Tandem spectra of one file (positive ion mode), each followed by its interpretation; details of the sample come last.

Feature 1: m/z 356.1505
mz=356.1509 I=100 ann=C20H22NO5+ precursor
mz=349.0587 I=5
mz=326.1052 I=8 ann=C18H16NO5+ (loss of C2H6)
mz=310.1118 I=5
mz=300.0851 I=5
mz=298.0712 I=15 ann=C16H12NO5+ (loss of C4H10)
mz=272.0578 I=8 ann=C14H10NO5+ (loss of C6H12)
mz=257.0736 I=4
mz=194.0809 I=12 ann=C10H12NO3+
mz=135.0451 I=4 ann=C8H7O2+
Annotation: C20H22NO5+; most likely C20H21NO5 as [M+H]+. No structure assigned. Class: Quinolines and derivatives. This scan alone may not settle the call. Retention time: 6.5 min.

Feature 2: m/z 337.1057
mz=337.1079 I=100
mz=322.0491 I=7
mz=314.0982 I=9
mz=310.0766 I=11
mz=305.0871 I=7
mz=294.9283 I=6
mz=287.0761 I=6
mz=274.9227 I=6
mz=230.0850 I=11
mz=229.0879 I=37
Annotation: Tentative composition C18H18NaO5+. This scan alone may not settle the call. Retention time: 6.6 min.

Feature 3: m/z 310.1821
mz=310.1821 I=28 ann=C20H24NO2+ precursor
mz=267.0949 I=18
mz=266.0632 I=16
mz=251.0699 I=21
mz=243.1210 I=17
mz=242.1203 I=100 ann=C15H16NO2+ (loss of C5H8)
mz=230.0879 I=11
mz=207.1406 I=10 ann=C13H19O2+
mz=121.0650 I=58 ann=C8H9O+
mz=105.0366 I=41
Annotation: Composition C20H24NO2+; not identified further. This scan alone may not settle the call. Retention time: 6.6 min.

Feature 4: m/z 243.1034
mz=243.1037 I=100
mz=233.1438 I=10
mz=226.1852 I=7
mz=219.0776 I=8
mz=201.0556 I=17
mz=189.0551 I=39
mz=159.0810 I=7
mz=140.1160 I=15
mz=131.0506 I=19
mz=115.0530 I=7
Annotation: Composition C15H15O3+; not identified further. This scan alone may not settle the call. Retention time: 6.6 min.

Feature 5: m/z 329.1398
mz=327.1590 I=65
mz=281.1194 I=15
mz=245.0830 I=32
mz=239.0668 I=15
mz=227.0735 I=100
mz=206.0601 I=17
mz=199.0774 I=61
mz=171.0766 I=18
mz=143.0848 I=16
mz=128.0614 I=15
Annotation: Tentative composition C19H21O5+. Much of the strong signal is not assigned to this ion. Retention time: 6.6 min.

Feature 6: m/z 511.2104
mz=395.6549 I=5
mz=395.1525 I=9 ann=C23H23O6+
mz=308.1274 I=2
mz=291.1089 I=3
mz=286.1153 I=4
mz=285.1109 I=27
mz=282.1052 I=2
mz=268.1039 I=15
mz=267.1006 I=100
mz=265.0858 I=2
Annotation: Tentative composition C30H32NaO6+. Retention time: 6.7 min.

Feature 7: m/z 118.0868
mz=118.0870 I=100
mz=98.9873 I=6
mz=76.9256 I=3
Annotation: Tentative composition C5H12NO2+. This scan alone may not settle the call. Retention time: 6.5 min.

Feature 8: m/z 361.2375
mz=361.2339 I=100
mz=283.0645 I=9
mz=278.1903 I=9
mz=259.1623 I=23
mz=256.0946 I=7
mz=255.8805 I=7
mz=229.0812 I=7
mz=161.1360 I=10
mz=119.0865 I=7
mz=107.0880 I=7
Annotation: Tentative composition C20H34NaO4+. This scan alone may not settle the call. Retention time: 6.5 min.

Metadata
Sample origin: Citrus sinensis
Acquired on: maXis 4G
Preparation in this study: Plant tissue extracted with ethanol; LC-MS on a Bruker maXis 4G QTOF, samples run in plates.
Genotype: rootstock: Swingle
Material: Leaf
Hlb disease rating: 1
Health: Survivor
Strain: Hamlin
Title: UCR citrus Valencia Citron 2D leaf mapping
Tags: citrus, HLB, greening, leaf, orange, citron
